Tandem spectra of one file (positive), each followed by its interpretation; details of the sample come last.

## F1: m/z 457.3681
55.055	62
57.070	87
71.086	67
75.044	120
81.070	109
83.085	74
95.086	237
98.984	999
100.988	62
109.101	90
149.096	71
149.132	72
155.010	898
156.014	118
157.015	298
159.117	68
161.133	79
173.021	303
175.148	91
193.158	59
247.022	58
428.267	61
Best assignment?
Ion formula probably C30H49O3+. Some main peaks are unassigned, so the spectrum may be mixed. It comes off at 6.2 min.

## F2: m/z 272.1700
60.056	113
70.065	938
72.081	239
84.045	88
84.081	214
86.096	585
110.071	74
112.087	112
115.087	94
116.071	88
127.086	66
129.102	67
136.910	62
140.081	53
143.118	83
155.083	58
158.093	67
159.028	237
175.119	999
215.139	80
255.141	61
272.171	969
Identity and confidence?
Low-mass fragments fit 84.081 C5H10N+, 72.081 C4H10N+, 70.065 C4H8N+. Often a marker: 84.081 (lysine or pipecolate immonium), 70.065 (proline immonium); isomers are possible. No formula scored well. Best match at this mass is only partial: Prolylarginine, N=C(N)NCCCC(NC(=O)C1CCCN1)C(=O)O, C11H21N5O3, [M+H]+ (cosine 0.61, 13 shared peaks). It comes off at 0.5 min.

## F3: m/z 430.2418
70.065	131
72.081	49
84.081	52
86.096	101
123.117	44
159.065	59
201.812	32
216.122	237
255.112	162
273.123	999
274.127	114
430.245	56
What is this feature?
Ion formula probably C21H36NO8+. This scan alone may not settle the call. It comes off at 3.2 min.

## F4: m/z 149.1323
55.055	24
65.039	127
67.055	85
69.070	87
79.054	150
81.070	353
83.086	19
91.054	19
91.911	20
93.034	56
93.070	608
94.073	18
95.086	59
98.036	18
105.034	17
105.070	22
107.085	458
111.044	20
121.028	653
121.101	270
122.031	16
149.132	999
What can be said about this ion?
Neutral losses: C2H4 to 121.101, C3H6 to 107.085, C4H8 to 93.070, C5H8 to 81.070. Ion formula C11H17+; adduct and structure open. It comes off at 6.8 min.

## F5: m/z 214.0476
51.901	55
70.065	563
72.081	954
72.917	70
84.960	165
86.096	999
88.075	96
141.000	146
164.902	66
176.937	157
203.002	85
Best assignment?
Ion formula probably C10H9NNaO3+. This ion alone may not settle the call. Some main peaks are unassigned, so the spectrum may be mixed. It comes off at 2.3 min.

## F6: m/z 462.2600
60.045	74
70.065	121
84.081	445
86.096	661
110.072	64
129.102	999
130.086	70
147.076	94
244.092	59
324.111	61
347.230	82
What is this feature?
Low-mass fragments fit 129.102 C6H13N2O+, 86.096 C5H12N+, 84.081 C5H10N+. Often a marker: 86.096 (leucine or isoleucine immonium), 84.081 (lysine or pipecolate immonium); isomers are possible. Formula candidates: C24H36N3O6+, score 0.44. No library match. It comes off at 0.5 min.

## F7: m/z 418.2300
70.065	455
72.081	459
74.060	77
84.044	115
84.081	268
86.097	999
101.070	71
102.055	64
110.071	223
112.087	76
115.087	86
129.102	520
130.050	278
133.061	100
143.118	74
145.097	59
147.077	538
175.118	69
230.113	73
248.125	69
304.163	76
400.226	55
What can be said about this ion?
Ion C17H32N5O7+, likely [M+H]+ of C17H31N5O7; structure open. This scan alone may not settle the call. It comes off at 0.5 min.
Candidates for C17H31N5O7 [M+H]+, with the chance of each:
  CC(C)CC(NC(=O)C(CCC(N)=O)NC(=O)C(N)CO)C(=O)NC(C)C(=O)O (in silico): 12%
  none of these: 88%

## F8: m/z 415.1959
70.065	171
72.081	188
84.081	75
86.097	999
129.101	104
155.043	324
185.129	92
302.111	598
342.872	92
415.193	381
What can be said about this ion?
Ion C19H28N4NaO5+, likely [M+Na]+ of C19H28N4O5; structure open. It comes off at 3.0 min.

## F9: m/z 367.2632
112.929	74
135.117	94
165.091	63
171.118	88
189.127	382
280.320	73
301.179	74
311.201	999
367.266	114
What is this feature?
Neutral losses: C4H8 to 311.201. Ion formula probably C25H35O2+. It comes off at 8.0 min.

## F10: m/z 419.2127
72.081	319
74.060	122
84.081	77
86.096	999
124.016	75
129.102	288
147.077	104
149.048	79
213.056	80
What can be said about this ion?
Low-mass fragments fit 129.102 C6H13N2O+, 86.096 C5H12N+, 72.081 C4H10N+. Often a marker: 86.096 (leucine or isoleucine immonium); isomers are possible. No formula scored well. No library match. It comes off at 0.6 min.

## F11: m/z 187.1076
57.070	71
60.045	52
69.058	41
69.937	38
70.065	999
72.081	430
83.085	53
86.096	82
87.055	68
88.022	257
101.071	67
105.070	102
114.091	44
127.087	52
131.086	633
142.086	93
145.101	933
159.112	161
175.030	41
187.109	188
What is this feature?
Neutral losses: CO to 159.112. Ion C8H15N2O3+, likely [M+H]+ of C8H14N2O3; structure open. It comes off at 3.0 min.

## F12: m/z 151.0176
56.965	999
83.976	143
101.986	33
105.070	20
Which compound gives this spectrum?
Likely inorganic or metal-containing ion. It comes off at 4.1 min.

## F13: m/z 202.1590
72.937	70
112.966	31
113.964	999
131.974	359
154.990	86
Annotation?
Likely inorganic or metal-containing ion. It comes off at 9.2 min.

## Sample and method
Organism or sample type: Rattus
Acquired on: Q Exactive
Preparation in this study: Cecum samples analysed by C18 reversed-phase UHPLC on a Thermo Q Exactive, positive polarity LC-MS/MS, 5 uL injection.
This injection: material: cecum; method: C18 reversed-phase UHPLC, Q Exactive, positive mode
Project: SEED - Rat Cecum
Accession: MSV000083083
